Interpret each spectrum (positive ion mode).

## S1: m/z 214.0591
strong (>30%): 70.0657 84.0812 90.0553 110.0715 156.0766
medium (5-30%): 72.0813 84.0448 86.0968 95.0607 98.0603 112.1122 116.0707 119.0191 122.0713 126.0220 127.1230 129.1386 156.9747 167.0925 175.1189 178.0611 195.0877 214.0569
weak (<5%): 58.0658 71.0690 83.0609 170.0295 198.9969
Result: Tentatively Citrulline, NC(=O)NCCCC(N)C(=O)O (C6H13N3O3, [M+K]+). This spectrum alone may not be enough to confirm it. Retention time: 0.3 min.
Possible structures for C6H13N3O3 [M+K]+ (probability): Citrulline, NC(=O)NCCCC(N)C(=O)O, p=0.56 | other, p=0.44
Peak assignments: 58.0658 C3H8N+ | 70.0657 C4H8N+ | 72.0813 C4H10N+ | 83.0609 C4H7N2+ | 84.0448 C4H6NO+ | 84.0812 C5H10N+ | 86.0968 C5H12N+ | 90.0553 C3H8NO2+ | 95.0607 C5H7N2+ | 98.0603 C5H8NO+ | 110.0715 C5H8N3+ | 116.0707 C5H10NO2+ (loss of CH3KN2O) | 122.0713 C6H8N3+ (loss of H5KO3) | 156.0766 C6H10N3O2+ (loss of H3KO) | 214.0569 C6H13KN3O3+ precursor

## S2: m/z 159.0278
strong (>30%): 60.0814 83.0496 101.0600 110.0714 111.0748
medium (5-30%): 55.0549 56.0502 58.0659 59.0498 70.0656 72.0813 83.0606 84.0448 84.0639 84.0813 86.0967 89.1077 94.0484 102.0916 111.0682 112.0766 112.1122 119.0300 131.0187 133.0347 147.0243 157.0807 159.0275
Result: Small ions: 83.0496 C5H7O+, 59.0498 C3H7O+, 55.0549 C4H7+. No formula scored well. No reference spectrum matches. Retention time: 0.3 min.

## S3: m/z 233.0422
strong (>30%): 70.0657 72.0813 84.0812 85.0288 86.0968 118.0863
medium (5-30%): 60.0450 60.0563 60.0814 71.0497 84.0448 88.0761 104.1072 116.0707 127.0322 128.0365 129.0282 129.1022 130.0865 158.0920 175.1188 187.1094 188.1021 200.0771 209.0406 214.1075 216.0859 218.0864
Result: Small ions: 116.0707 C5H10NO2+, 88.0761 C4H10NO+, 85.0288 C4H5O2+, 84.0812 C5H10N+, 84.0448 C4H6NO+, 72.0813 C4H10N+, 71.0497 C4H7O+, 70.0657 C4H8N+, 60.0450 C2H6NO+. No formula scored well. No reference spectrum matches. Retention time: 0.3 min.

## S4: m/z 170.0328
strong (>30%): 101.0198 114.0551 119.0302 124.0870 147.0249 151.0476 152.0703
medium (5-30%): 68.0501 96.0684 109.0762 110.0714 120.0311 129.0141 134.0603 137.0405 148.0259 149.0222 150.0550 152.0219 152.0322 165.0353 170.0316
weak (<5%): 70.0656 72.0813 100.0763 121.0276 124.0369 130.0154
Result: Mass differences fit H2O to 152.0219. No formula scored well. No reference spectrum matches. Retention time: 0.3 min.

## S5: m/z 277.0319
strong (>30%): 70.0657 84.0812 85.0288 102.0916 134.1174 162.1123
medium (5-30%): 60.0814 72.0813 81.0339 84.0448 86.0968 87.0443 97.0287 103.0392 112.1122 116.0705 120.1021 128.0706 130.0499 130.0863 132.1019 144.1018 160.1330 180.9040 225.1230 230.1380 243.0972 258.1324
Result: Small ions: 130.0499 C5H8NO3+, 116.0705 C5H10NO2+, 103.0392 C4H7O3+, 87.0443 C4H7O2+, 85.0288 C4H5O2+, 84.0448 C4H6NO+, 81.0339 C5H5O+, 72.0813 C4H10N+, 70.0657 C4H8N+, 60.0814 C3H10N+. No formula scored well. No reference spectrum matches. Retention time: 0.3 min.

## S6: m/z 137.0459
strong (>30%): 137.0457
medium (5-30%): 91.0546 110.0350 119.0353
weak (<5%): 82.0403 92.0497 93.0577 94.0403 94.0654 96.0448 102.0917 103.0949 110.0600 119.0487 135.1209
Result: Ion formula C5H5N4O+; adduct and structure open. Retention time: 0.3 min.

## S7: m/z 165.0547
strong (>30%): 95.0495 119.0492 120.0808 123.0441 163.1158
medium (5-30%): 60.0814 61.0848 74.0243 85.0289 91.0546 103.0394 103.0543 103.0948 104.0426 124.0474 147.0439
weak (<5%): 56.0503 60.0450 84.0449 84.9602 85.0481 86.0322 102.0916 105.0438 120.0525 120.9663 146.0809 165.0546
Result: Mass differences fit H2O to 147.0439, C2H2O to 123.0441, CH2O2 to 119.0492, C2H2O3 to 91.0546. Small ions: 103.0543 C8H7+, 91.0546 C7H7+, 85.0289 C4H5O2+, 60.0814 C3H10N+. No formula scored well. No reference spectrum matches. Retention time: 0.3 min.

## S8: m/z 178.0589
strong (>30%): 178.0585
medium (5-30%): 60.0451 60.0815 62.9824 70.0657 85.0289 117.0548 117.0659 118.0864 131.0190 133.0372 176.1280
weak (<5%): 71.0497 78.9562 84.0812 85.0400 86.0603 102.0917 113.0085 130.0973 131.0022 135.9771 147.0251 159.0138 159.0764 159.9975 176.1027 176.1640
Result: Likely histidine, NC(Cc1c[nH]cn1)C(=O)O (C6H9N3O2, [M+Na]+). Retention time: 0.3 min.

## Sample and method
Organism or sample type: Mus musculus
Acquired on: Q Exactive Plus
Preparation in this study: Tissue homogenised in water, extracted with 50% methanol then 3:1 dichloromethane:methanol, pooled; Kinetex C8 UHPLC, Q Exactive Plus, positive mode data-dependent MS/MS.
Strain: C3H/HeJ
Material: liver
Health: acute Chagas disease
Method: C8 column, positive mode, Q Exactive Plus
Time: 17 days after infection
Treatment: infected, vehicle (water)
Data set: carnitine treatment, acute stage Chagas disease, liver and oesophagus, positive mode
